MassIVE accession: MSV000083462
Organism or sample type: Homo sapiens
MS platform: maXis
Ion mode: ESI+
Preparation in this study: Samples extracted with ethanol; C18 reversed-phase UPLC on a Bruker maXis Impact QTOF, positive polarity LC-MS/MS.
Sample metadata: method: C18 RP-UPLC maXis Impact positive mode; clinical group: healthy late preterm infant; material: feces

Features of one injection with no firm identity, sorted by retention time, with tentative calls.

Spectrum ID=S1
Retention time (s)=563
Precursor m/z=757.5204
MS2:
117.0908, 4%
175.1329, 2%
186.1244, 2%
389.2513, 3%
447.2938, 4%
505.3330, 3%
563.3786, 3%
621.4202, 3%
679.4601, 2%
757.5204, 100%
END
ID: Best ion formula, uncertain: C42H75N2NaO6P+. This ion alone may not settle the call.
Fragment ions: 757.5204 precursor; 447.2938 C20H45N2NaO5P+; 389.2513 C17H39N2NaO4P+; 186.1244 C11H17NNa+; 175.1329 C9H19O3+; 117.0908 C6H13O2+

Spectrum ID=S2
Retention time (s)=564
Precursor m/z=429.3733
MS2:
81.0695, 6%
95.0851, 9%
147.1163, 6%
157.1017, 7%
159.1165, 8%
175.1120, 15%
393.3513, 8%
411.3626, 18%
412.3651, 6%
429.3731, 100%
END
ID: [M+H]+ of C29H48O2; a weak lead is CCC(CCC(C)C1CCC2C3C(=O)C=C4CC(O)CCC4(C)C3CCC12C)C(C)C or something close to it.
Fragment ions: 429.3731 precursor; 411.3626 C29H47O+ (H2O lost); 393.3513 C29H45+ (2 H2O lost); 175.1120 C12H15O+; 159.1165 C12H15+; 157.1017 C12H13+; 147.1163 C11H15+; 95.0851 C7H11+; 81.0695 C6H9+
Possible structures for C29H48O2 [M+H]+ (probability): CCC(CCC(C)C1CCC2C3C(=O)C=C4CC(O)CCC4(C)C3CCC12C)C(C)C 24%; 6alpha-hydroxystigmast-4-en-3-one, CCC(CCC(C)C1CCC2C3CC(O)C4=CC(=O)CCC4(C)C3CCC12C)C(C)C 10%; CCC(CCC(C)C1CCC2C3C(C=O)=C4CC(O)CCC4(C)C3CCC12C)C(C)C 5%; none of these 61%

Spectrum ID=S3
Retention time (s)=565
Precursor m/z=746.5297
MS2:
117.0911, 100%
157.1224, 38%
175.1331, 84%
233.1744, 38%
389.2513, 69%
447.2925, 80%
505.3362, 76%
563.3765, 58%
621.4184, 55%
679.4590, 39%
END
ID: No annotation.

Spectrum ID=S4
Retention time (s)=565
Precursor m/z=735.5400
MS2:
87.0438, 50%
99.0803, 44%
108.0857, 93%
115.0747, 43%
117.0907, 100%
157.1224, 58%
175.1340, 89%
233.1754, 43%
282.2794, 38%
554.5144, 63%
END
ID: By mass alone: 87.0438 C4H7O2+.

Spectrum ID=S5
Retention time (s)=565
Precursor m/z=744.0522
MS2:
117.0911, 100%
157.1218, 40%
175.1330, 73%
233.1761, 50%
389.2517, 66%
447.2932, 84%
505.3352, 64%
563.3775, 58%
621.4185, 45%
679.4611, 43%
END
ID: Unassigned.

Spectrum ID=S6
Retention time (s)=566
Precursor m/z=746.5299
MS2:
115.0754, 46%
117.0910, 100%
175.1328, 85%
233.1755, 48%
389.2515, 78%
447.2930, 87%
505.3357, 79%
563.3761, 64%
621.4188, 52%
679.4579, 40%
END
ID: No confident match or formula.

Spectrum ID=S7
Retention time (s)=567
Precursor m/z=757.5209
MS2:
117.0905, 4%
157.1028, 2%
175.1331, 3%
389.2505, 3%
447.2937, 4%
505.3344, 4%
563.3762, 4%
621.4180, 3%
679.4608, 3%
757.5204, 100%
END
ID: Best ion formula, uncertain: C42H75N2NaO6P+. This ion alone may not settle the call.
Fragment ions: 757.5204 precursor; 505.3344 C23H51N2NaO6P+; 447.2937 C20H45N2NaO5P+; 389.2505 C27H33O2+; 175.1331 C9H19O3+; 117.0905 C6H13O2+

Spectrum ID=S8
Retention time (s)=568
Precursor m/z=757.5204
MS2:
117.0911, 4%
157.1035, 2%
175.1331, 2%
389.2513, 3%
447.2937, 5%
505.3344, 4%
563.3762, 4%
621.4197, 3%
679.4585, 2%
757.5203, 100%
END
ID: Best ion formula, uncertain: C42H75N2NaO6P+. This ion alone may not settle the call.
Fragment ions: 757.5203 precursor; 505.3344 C23H51N2NaO6P+; 447.2937 C20H45N2NaO5P+; 389.2513 C17H39N2NaO4P+; 175.1331 C9H19O3+; 117.0911 C6H13O2+

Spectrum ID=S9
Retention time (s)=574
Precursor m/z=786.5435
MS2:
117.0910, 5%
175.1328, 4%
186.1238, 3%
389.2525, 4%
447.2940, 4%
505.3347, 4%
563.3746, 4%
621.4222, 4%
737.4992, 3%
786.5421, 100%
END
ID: Probably PC O-36:6, C44H78NO7P, as [M+Na]+. This ion alone may not settle the call.
Fragment ions: 786.5421 precursor; 621.4222 C34H63NaO6P+ (C10H15NO lost); 175.1328 C9H19O3+; 117.0910 C6H13O2+

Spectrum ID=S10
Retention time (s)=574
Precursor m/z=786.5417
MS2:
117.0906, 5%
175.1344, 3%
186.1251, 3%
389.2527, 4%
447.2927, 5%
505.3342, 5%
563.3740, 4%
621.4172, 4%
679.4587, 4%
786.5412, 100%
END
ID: Probably PC O-36:6, C44H78NO7P, as [M+Na]+. This ion alone may not settle the call.
Fragment ions: 786.5412 precursor; 186.1251 C11H17NNa+; 175.1344 C9H19O3+; 117.0906 C6H13O2+

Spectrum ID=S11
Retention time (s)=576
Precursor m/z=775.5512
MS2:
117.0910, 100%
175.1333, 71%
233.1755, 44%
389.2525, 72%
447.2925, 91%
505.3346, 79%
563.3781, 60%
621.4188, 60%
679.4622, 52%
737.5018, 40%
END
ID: No annotation.

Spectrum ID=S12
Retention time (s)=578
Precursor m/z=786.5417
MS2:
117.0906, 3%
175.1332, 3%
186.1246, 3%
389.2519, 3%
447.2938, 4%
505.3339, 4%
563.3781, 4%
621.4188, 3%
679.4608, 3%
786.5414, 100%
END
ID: Best ion formula, uncertain: C44H78NNaO7P+. This ion alone may not settle the call.
Fragment ions: 786.5414 precursor; 186.1246 C11H17NNa+; 175.1332 C9H19O3+; 117.0906 C6H13O2+

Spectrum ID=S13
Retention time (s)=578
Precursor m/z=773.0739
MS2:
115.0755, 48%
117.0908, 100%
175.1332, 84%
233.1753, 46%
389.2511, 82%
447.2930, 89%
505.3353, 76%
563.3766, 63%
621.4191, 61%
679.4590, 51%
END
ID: Unknown.

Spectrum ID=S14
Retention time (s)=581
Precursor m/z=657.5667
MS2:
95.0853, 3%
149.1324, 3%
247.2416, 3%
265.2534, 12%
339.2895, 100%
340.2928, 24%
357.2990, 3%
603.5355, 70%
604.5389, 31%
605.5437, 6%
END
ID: Best ion formula, uncertain: C39H77O7+.
Fragment ions: 603.5355 C39H71O4+ (3 H2O lost); 339.2895 C21H39O3+; 265.2534 C18H33O+

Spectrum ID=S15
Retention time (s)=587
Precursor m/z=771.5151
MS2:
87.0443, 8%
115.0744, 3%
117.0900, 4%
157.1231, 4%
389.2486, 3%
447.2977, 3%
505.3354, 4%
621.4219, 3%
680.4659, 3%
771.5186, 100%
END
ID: By mass alone: 157.1231 C9H17O2+, 87.0443 C4H7O2+.

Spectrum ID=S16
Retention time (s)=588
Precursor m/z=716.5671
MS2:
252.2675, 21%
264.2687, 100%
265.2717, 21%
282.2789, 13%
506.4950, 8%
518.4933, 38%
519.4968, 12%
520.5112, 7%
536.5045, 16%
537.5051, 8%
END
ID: Probably HexCer 34:1;O3, C40H77NO9, as [M+H]+.
Fragment ions: 536.5045 C34H66NO3+ (C6H12O6 lost); 520.5112 C34H66NO2+ (C6H12O7 lost); 518.4933 C34H64NO2+ (C6H14O7 lost); 506.4950 C33H64NO2+; 282.2789 C18H36NO+; 264.2687 C18H34N+; 252.2675 C17H34N+

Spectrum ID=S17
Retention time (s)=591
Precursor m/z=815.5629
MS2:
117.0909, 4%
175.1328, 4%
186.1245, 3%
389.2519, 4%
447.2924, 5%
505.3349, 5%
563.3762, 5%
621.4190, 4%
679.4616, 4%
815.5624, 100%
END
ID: Best ion formula, uncertain: C46H81NaO8P+. This ion alone may not settle the call.

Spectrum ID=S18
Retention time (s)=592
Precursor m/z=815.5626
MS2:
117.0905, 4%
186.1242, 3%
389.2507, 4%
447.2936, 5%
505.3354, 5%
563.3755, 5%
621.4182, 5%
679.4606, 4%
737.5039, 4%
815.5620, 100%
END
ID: Best ion formula, uncertain: C46H81NaO8P+. This ion alone may not settle the call.

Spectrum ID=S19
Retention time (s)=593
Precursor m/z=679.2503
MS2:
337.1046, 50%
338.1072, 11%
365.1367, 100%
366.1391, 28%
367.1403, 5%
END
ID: Formula candidates: C29H43O18+, score 0.09.

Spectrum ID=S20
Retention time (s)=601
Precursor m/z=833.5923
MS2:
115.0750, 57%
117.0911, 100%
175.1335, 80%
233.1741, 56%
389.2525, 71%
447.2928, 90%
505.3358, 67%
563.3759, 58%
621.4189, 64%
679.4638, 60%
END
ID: Not annotated.

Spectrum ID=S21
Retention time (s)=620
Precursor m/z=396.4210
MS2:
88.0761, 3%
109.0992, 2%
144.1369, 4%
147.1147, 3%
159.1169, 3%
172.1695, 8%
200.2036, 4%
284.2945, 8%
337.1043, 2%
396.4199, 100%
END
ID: Likely formula C26H53NO ([M+H]+, ion C26H54NO+).

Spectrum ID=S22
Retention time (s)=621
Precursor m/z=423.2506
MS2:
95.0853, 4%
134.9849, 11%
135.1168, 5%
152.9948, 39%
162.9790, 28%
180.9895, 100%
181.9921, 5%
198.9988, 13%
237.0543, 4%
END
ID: [M+H]+ of C20H39O7P; best candidate, uncertain: dibutyl 2-dibutoxyphosphorylbutanedioate, CCCCOC(=O)CC(C(=O)OCCCC)P(=O)(OCCCC)OCCCC. Likely class: Organic phosphonic acids and derivatives.
Fragment ions: 237.0543 C8H14O6P+ (C12H26O lost); 198.9988 C4H8O7P+; 180.9895 C4H6O6P+; 162.9790 C4H4O5P+; 152.9948 C3H6O5P+; 135.1168 C10H15+; 134.9849 C3H4O4P+
Possible structures for C20H39O7P [M+H]+ (probability): dibutyl 2-dibutoxyphosphorylbutanedioate, CCCCOC(=O)CC(C(=O)OCCCC)P(=O)(OCCCC)OCCCC 64%; none of these 36%

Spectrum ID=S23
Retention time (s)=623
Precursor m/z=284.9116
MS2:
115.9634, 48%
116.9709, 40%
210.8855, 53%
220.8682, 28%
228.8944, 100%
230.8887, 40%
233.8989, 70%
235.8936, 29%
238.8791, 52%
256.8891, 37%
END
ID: Reads as inorganic or metal-containing ion.

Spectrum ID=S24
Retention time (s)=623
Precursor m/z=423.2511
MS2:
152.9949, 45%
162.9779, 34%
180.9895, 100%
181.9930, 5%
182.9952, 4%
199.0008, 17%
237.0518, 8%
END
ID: [M+H]+ of C20H39O7P; best candidate, uncertain: dibutyl 2-dibutoxyphosphorylbutanedioate, CCCCOC(=O)CC(C(=O)OCCCC)P(=O)(OCCCC)OCCCC.
Fragment ions: 237.0518 C8H14O6P+ (C12H26O lost); 199.0008 C4H8O7P+; 180.9895 C4H6O6P+; 152.9949 C3H6O5P+
Possible structures for C20H39O7P [M+H]+ (probability): dibutyl 2-dibutoxyphosphorylbutanedioate, CCCCOC(=O)CC(C(=O)OCCCC)P(=O)(OCCCC)OCCCC 63%; none of these 37%

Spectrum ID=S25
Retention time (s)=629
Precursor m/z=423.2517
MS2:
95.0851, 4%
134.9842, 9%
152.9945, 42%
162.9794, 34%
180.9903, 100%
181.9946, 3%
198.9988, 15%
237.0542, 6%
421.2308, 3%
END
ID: [M+H]+ of C20H39O7P; best candidate, uncertain: dibutyl 2-dibutoxyphosphorylbutanedioate, CCCCOC(=O)CC(C(=O)OCCCC)P(=O)(OCCCC)OCCCC. Likely class: Organic phosphonic acids and derivatives.
Fragment ions: 237.0542 C8H14O6P+ (C12H26O lost); 198.9988 C4H8O7P+; 180.9903 C4H6O6P+; 162.9794 C4H4O5P+; 152.9945 C3H6O5P+; 134.9842 C3H4O4P+; 95.0851 C7H11+
Possible structures for C20H39O7P [M+H]+ (probability): dibutyl 2-dibutoxyphosphorylbutanedioate, CCCCOC(=O)CC(C(=O)OCCCC)P(=O)(OCCCC)OCCCC 64%; none of these 36%

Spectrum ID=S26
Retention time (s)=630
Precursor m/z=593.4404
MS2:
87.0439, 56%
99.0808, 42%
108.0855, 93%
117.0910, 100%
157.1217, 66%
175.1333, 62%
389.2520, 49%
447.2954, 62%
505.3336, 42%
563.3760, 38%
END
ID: By mass alone: 87.0439 C4H7O2+.

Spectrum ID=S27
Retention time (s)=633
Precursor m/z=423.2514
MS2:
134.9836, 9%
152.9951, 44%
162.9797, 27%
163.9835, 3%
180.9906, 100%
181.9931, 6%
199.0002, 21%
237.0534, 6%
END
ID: [M+H]+ of C20H39O7P; best candidate, uncertain: dibutyl 2-dibutoxyphosphorylbutanedioate, CCCCOC(=O)CC(C(=O)OCCCC)P(=O)(OCCCC)OCCCC.
Fragment ions: 237.0534 C8H14O6P+ (C12H26O lost); 199.0002 C4H8O7P+; 180.9906 C4H6O6P+; 162.9797 C4H4O5P+; 152.9951 C3H6O5P+; 134.9836 C3H4O4P+
Possible structures for C20H39O7P [M+H]+ (probability): dibutyl 2-dibutoxyphosphorylbutanedioate, CCCCOC(=O)CC(C(=O)OCCCC)P(=O)(OCCCC)OCCCC 64%; none of these 36%

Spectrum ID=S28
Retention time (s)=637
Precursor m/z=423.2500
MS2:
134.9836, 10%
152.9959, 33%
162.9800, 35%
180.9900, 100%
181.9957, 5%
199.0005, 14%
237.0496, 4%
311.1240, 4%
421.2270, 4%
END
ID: [M+H]+ of C20H39O7P; best candidate, uncertain: dibutyl 2-dibutoxyphosphorylbutanedioate, CCCCOC(=O)CC(C(=O)OCCCC)P(=O)(OCCCC)OCCCC.
Fragment ions: 199.0005 C4H8O7P+; 180.9900 C4H6O6P+; 162.9800 C4H4O5P+; 152.9959 C3H6O5P+; 134.9836 C3H4O4P+
Possible structures for C20H39O7P [M+H]+ (probability): dibutyl 2-dibutoxyphosphorylbutanedioate, CCCCOC(=O)CC(C(=O)OCCCC)P(=O)(OCCCC)OCCCC 64%; none of these 36%

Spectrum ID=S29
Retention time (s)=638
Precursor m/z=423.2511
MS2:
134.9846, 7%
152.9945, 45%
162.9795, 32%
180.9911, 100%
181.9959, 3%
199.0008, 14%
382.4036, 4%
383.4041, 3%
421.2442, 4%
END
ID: [M+H]+ of C20H39O7P; best candidate, uncertain: dibutyl 2-dibutoxyphosphorylbutanedioate, CCCCOC(=O)CC(C(=O)OCCCC)P(=O)(OCCCC)OCCCC.
Fragment ions: 199.0008 C4H8O7P+; 180.9911 C4H6O6P+; 162.9795 C4H4O5P+; 152.9945 C3H6O5P+; 134.9846 C3H4O4P+
Possible structures for C20H39O7P [M+H]+ (probability): dibutyl 2-dibutoxyphosphorylbutanedioate, CCCCOC(=O)CC(C(=O)OCCCC)P(=O)(OCCCC)OCCCC 63%; none of these 37%

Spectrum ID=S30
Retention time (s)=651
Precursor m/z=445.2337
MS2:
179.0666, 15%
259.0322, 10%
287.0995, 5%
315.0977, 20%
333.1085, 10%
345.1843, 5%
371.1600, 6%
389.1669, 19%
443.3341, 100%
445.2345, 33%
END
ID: Best ion formula, uncertain: C20H39NaO7P+.

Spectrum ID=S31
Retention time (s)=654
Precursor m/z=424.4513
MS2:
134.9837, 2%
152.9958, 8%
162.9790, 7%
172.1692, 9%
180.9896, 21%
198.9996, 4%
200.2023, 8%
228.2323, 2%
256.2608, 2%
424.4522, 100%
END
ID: Composition C28H58NO+; not identified further. A better scan would help confirm this.

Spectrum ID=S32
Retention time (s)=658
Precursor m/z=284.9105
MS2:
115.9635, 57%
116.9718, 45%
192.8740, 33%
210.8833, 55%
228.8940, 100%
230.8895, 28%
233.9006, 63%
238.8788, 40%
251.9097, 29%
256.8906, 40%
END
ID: Reads as inorganic or metal-containing ion.

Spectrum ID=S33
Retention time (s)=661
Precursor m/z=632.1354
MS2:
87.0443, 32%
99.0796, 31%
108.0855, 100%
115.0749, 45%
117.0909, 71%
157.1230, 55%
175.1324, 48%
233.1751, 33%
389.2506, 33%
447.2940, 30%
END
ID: By mass alone: 87.0443 C4H7O2+.

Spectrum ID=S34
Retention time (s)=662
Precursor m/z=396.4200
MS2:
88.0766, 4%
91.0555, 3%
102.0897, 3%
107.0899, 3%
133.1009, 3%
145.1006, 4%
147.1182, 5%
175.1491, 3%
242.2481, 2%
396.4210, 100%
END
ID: Best ion formula, uncertain: C26H54NO+. A better scan would help confirm this.
